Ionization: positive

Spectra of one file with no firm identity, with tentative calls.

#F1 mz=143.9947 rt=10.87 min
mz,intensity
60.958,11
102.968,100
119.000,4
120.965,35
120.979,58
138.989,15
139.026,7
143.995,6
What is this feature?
Likely inorganic or metal-containing ion.

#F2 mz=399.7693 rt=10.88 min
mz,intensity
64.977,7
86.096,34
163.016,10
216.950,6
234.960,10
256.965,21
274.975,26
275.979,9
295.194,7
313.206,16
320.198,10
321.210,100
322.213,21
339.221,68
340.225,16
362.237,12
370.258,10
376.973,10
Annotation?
By mass alone: 86.096 C5H12N+.

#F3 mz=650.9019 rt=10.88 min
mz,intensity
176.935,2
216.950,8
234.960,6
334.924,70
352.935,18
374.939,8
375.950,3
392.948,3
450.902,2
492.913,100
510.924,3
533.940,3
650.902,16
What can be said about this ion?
Likely inorganic or metal-containing ion.

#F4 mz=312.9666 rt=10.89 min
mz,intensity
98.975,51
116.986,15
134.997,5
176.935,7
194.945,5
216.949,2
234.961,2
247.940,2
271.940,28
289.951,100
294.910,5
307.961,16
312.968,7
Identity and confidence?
Likely inorganic or metal-containing ion.

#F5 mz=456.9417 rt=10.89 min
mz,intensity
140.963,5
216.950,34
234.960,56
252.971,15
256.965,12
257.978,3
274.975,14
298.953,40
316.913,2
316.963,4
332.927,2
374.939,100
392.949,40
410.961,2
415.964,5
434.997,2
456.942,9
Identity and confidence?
Likely inorganic or metal-containing ion.

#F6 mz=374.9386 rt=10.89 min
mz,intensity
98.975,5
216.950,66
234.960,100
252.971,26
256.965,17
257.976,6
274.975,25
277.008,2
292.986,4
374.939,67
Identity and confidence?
Likely inorganic or metal-containing ion.

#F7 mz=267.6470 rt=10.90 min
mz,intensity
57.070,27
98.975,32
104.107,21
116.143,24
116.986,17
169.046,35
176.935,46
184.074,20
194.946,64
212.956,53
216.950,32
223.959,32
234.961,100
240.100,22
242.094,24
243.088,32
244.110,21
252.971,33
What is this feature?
By mass alone: 57.070 C4H9+.

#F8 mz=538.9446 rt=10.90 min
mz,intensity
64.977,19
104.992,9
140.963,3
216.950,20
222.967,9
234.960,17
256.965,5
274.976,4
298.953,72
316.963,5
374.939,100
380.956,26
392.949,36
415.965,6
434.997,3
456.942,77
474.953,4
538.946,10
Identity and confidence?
Likely inorganic or metal-containing ion.

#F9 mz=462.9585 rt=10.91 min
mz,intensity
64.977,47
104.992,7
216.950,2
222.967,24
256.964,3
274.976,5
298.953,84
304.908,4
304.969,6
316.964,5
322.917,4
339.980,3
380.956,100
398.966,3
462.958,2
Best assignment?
Likely inorganic or metal-containing ion.

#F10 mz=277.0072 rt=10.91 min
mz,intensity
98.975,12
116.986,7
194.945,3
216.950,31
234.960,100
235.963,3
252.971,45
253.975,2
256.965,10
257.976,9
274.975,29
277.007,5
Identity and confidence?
Likely inorganic or metal-containing ion.

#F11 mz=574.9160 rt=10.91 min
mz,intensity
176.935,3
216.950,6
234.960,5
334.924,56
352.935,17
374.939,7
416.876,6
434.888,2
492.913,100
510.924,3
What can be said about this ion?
Likely inorganic or metal-containing ion.

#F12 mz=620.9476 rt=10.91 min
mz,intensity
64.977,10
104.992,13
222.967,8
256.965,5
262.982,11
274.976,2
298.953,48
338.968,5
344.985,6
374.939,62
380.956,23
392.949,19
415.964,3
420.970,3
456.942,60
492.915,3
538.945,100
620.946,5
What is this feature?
Likely inorganic or metal-containing ion.

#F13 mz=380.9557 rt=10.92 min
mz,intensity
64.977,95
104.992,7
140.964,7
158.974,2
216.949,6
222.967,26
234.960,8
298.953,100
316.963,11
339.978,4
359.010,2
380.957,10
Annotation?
Likely inorganic or metal-containing ion.

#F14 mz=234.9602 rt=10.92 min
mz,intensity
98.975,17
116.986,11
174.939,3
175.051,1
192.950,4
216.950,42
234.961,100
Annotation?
Likely inorganic or metal-containing ion.

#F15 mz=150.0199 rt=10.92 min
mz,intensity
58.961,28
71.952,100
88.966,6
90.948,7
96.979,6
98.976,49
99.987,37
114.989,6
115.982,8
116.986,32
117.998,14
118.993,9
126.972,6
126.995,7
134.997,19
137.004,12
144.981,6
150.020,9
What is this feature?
Likely inorganic or metal-containing ion.

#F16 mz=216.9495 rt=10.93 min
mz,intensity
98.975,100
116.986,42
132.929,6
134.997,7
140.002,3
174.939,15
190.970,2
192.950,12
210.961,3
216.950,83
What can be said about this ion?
Likely inorganic or metal-containing ion.

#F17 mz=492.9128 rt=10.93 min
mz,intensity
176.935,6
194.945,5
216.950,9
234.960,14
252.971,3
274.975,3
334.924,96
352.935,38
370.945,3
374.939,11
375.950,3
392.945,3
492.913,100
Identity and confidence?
Likely inorganic or metal-containing ion.

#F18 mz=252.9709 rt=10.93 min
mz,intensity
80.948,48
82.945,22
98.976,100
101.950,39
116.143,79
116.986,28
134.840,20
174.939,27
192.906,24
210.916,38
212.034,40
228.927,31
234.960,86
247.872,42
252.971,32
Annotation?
Likely inorganic or metal-containing ion.

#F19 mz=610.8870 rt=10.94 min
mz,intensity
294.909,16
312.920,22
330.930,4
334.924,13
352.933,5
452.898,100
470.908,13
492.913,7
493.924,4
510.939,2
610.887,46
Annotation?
Likely inorganic or metal-containing ion.

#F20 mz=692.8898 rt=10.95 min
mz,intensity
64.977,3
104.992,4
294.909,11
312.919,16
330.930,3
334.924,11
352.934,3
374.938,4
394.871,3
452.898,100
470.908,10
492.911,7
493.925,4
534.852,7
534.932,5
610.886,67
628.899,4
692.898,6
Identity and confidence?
Likely inorganic or metal-containing ion.

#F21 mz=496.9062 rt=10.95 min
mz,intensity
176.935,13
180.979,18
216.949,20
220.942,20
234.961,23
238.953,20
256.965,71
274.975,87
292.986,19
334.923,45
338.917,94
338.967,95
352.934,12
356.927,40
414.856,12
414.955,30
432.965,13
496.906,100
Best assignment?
Likely inorganic or metal-containing ion.

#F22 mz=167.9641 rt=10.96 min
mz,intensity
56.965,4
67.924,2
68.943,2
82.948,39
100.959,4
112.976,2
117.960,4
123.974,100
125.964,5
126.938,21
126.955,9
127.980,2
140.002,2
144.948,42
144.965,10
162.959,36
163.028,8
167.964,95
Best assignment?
Likely inorganic or metal-containing ion.

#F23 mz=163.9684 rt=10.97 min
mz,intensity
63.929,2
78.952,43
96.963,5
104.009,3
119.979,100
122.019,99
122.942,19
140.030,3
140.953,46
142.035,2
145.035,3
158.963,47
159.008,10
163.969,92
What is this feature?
Likely inorganic or metal-containing ion.

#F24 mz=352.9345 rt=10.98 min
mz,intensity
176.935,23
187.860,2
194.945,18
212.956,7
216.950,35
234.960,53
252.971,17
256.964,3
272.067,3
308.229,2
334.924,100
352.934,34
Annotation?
Likely inorganic or metal-containing ion.

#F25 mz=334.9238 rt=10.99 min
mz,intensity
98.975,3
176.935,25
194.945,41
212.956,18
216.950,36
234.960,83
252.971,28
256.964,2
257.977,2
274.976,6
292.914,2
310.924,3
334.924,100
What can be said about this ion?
Likely inorganic or metal-containing ion.
